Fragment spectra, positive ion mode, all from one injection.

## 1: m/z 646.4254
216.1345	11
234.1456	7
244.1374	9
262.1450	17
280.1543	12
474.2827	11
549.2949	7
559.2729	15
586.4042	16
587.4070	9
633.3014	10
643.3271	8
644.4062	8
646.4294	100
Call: Tentative composition C35H61NNaO8+. This scan alone may not settle the call. tR 676 s.
Assigned peaks: 216.1345: C12H19NNaO+; 234.1456: C12H21NNaO2+; 262.1450: C15H20NO3+; 474.2827: C25H41NNaO6+; 586.4042: C33H57NNaO6+ (loss of C2H4O2); 646.4294: C35H61NNaO8+ (precursor)

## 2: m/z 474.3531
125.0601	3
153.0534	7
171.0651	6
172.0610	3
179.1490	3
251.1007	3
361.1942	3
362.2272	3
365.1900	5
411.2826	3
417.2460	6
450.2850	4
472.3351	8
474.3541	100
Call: Tentative composition C29H48NO4+. This scan alone may not settle the call. tR 680 s.

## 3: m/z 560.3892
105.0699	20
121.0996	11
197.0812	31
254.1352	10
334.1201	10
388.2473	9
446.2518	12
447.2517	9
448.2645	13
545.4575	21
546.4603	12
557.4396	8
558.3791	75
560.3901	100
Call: Tentative composition C31H55NNaO6+. This scan alone may not settle the call. tR 673 s.

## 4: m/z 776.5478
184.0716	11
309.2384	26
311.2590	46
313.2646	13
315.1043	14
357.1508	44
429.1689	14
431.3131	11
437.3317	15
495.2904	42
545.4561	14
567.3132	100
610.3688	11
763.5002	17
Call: A weak lead: PS 35:1, C41H78NO10P, [M+H]+. tR 665 s.
Assigned peaks: 184.0716: C5H15NO4P+; 311.2590: C19H35O3+; 545.4561: C35H61O4+; 610.3688: C29H57NO10P+

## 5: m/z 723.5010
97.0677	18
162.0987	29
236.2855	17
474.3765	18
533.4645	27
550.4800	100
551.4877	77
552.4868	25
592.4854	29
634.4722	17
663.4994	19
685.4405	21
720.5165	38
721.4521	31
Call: Tentative composition C39H73NaO8P+. This ion alone may not settle the call. tR 663 s.

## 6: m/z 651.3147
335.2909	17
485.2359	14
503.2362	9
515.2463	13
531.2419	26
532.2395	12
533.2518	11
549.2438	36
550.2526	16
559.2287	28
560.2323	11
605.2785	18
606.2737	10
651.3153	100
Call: Ion C38H43N4O6+, likely [M+H]+ of C38H42N4O6; structure open. This scan alone may not settle the call. tR 639 s.
Assigned peaks: 503.2362: C33H31N2O3+; 531.2419: C33H31N4O3+; 533.2518: C33H33N4O3+; 559.2287: C35H31N2O5+ (loss of C3H12N2O); 605.2785: C36H37N4O5+ (loss of C2H6O); 651.3153: C38H43N4O6+ (precursor)

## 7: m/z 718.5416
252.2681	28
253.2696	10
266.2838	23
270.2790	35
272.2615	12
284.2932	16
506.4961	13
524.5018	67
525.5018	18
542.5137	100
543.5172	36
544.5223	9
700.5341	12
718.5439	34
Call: Tentative composition C39H77NO8P+. This scan alone may not settle the call. tR 691 s.
Assigned peaks: 252.2681: C17H34N+; 266.2838: C18H36N+; 270.2790: C17H36NO+; 284.2932: C18H38NO+; 506.4961: C33H64NO2+; 525.5018: C37H65O+; 542.5137: C33H68NO4+; 700.5341: C39H75NO7P+ (loss of H2O); 718.5439: C39H77NO8P+ (precursor)

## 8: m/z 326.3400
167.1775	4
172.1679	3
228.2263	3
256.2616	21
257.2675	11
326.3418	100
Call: [M+H]+ of C21H43NO; probably amylamine-C16:0, CCCCCCCCCCCCCCCC(=O)NCCCCC or a near isomer. Likely class: Fatty Acyls. tR 661 s.
Assigned peaks: 167.1775: C12H23+; 172.1679: C10H22NO+; 256.2616: C16H34NO+ (loss of C5H10); 326.3418: C21H44NO+ (precursor)
Structure candidates for C21H43NO [M+H]+, most likely first: 0.37 amylamine-C16:0, CCCCCCCCCCCCCCCC(=O)NCCCCC; 0.07 N-(3-methylbutyl)hexadecanamide, CCCCCCCCCCCCCCCC(=O)NCCC(C)C; 0.05 N-heptyltetradecanamide, CCCCCCCCCCCCCC(=O)NCCCCCCC; 0.51 not listed

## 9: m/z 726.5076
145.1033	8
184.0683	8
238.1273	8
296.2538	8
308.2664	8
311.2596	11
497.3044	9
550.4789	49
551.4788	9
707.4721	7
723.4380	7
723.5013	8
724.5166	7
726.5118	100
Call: Ion C38H73NNaO10+, likely [M+Na]+ of C38H73NO10; structure open. Likely class: Sphingolipids. This ion alone may not settle the call. tR 657 s.
Assigned peaks: 238.1273: C9H20NO6+; 296.2538: C16H35NNaO2+; 311.2596: C19H35O3+; 497.3044: C25H46NaO8+; 550.4789: C32H65NNaO4+; 726.5118: C38H73NNaO10+ (precursor)

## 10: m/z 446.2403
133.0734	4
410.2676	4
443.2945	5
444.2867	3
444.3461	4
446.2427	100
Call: Tentative composition C24H38ClNNaO3+. This ion alone may not settle the call. tR 451 s.

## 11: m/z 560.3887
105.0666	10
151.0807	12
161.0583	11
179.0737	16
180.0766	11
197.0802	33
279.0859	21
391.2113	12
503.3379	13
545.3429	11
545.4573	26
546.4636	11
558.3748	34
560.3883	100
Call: Tentative composition C31H55NNaO6+. This scan alone may not settle the call. tR 666 s.

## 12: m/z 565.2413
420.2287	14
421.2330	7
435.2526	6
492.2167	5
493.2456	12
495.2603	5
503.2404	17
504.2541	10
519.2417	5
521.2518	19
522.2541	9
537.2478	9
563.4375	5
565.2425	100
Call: Tentative composition C30H38NaO9+. tR 628 s.
Assigned peaks: 503.2404: C29H36NaO6+ (loss of CH2O3); 519.2417: C29H36NaO7+ (loss of CH2O2); 521.2518: C29H38NaO7+ (loss of CO2); 537.2478: C29H38NaO8+ (loss of CO); 565.2425: C30H38NaO9+ (precursor)

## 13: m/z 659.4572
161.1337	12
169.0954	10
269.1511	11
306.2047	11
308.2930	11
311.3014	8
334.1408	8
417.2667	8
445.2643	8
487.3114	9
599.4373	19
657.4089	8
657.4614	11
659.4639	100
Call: Tentative composition C36H64N2NaO7+. This scan alone may not settle the call. tR 678 s.
Assigned peaks: 161.1337: C12H17+; 417.2667: C25H37O5+; 445.2643: C23H38N2NaO5+; 487.3114: C26H44N2NaO5+; 599.4373: C34H60N2NaO5+ (loss of C2H4O2); 659.4639: C36H64N2NaO7+ (precursor)

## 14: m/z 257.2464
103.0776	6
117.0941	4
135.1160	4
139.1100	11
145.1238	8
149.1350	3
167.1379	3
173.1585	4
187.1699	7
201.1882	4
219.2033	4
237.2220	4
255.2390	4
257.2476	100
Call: Tentative composition C16H33O2+. tR 605 s.

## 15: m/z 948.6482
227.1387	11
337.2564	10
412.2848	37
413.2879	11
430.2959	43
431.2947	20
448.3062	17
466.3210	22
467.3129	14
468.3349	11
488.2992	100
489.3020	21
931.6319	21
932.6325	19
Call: [2M+NH4]+ of C26H43NO6; a weak lead is glycocholic acid, CC(CCC(=O)NCC(=O)O)C1CCC2C3C(O)CC4CC(O)CCC4(C)C3CC(O)C12C or something close to it. This ion alone may not settle the call. tR 247 s.
Assigned peaks: 227.1387: C11H19N2O3+; 931.6319: C52H87N2O12+ (loss of NH3)

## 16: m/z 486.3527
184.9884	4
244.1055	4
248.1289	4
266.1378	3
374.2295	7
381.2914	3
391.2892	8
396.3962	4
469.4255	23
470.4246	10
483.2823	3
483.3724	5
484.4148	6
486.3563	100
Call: Tentative composition C28H49NNaO4+. This ion alone may not settle the call. tR 689 s.

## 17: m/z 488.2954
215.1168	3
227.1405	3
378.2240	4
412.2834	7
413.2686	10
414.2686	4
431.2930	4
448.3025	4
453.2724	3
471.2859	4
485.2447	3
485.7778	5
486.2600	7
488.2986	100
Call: Tentative composition C26H43NNaO6+. This scan alone may not settle the call. tR 241 s.

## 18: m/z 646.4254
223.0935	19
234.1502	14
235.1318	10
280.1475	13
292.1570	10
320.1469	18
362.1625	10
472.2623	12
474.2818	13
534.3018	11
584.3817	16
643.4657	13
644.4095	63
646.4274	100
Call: Tentative composition C35H61NNaO8+. This scan alone may not settle the call. tR 665 s.

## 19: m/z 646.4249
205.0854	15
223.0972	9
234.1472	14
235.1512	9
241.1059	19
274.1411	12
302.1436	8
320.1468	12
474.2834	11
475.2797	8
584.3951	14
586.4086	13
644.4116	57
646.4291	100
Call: Tentative composition C35H61NNaO8+. This scan alone may not settle the call. tR 666 s.
Assigned peaks: 223.0972: C12H15O4+; 474.2834: C25H41NNaO6+; 586.4086: C33H57NNaO6+ (loss of C2H4O2); 646.4291: C35H61NNaO8+ (precursor)

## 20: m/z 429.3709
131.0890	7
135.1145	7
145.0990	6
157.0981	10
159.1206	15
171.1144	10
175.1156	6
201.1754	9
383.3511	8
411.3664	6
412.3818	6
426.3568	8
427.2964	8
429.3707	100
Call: Tentative composition C29H49O2+. This scan alone may not settle the call. tR 709 s.

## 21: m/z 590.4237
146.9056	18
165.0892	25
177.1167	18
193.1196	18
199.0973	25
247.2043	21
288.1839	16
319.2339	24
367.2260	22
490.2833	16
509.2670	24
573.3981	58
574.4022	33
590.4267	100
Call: Tentative composition C31H60NO9+. This scan alone may not settle the call. tR 464 s.
Assigned peaks: 165.0892: C10H13O2+; 199.0973: C10H15O4+; 247.2043: C17H27O+; 288.1839: C14H26NO5+; 573.3981: C31H57O9+ (loss of NH3); 590.4267: C31H60NO9+ (precursor)

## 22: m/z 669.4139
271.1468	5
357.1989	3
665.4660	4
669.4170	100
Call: Ion formula C34H62NaO11+; adduct and structure open. This ion alone may not settle the call. tR 405 s.

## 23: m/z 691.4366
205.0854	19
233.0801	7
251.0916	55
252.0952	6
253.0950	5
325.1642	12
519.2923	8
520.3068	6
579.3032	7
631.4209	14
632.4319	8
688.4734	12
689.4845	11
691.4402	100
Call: Tentative composition C37H64NaO10+. tR 713 s.
Assigned peaks: 519.2923: C27H44NaO8+; 691.4402: C37H64NaO10+ (precursor)

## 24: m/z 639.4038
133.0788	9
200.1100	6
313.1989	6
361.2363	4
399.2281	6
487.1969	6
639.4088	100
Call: Tentative composition C33H60NaO10+. This ion alone may not settle the call. tR 452 s.

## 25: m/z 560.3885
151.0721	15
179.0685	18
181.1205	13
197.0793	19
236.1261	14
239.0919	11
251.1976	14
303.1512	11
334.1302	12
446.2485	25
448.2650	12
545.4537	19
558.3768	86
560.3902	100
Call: Tentative composition C31H55NNaO6+. This scan alone may not settle the call. tR 670 s.
Assigned peaks: 151.0721: C7H12NaO2+; 251.1976: C14H28NaO2+; 334.1302: C15H21NNaO6+; 446.2485: C23H37NNaO6+; 448.2650: C23H39NNaO6+; 560.3902: C31H55NNaO6+ (precursor)

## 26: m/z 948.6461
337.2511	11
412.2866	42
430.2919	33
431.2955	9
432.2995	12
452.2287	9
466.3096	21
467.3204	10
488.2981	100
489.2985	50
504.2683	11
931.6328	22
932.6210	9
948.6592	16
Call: Tentative composition C52H90N3O12+. This ion alone may not settle the call. tR 246 s.
Assigned peaks: 931.6328: C52H87N2O12+ (loss of NH3); 932.6210: C51H86N3O12+ (loss of CH4); 948.6592: C52H90N3O12+ (precursor)

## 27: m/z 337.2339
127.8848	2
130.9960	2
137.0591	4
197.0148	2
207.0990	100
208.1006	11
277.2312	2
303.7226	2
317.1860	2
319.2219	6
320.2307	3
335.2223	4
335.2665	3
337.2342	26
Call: Tentative composition C18H34NaO4+. tR 542 s.
Assigned peaks: 207.0990: C10H16NaO3+; 319.2219: C18H32NaO3+ (loss of H2O); 337.2342: C18H34NaO4+ (precursor)

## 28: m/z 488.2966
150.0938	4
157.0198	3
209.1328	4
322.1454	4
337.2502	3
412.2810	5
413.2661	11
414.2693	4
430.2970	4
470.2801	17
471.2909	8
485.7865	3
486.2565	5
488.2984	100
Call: Tentative composition C26H43NNaO6+. Likely class: Steroids and steroid derivatives. tR 243 s.
Assigned peaks: 209.1328: C16H17+; 413.2661: C24H38NaO4+ (loss of C2H5NO2); 488.2984: C26H43NNaO6+ (precursor)

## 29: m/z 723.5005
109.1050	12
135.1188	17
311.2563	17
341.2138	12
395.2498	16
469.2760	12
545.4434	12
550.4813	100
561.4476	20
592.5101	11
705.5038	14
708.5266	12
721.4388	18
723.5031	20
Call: Tentative composition C39H73NaO8P+. This ion alone may not settle the call. tR 664 s.

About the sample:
Species: Cyanobacteria
Instrument: maXis
Preparation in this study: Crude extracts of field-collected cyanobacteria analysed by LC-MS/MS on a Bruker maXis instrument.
Method: maXis LC-MS/MS
Material: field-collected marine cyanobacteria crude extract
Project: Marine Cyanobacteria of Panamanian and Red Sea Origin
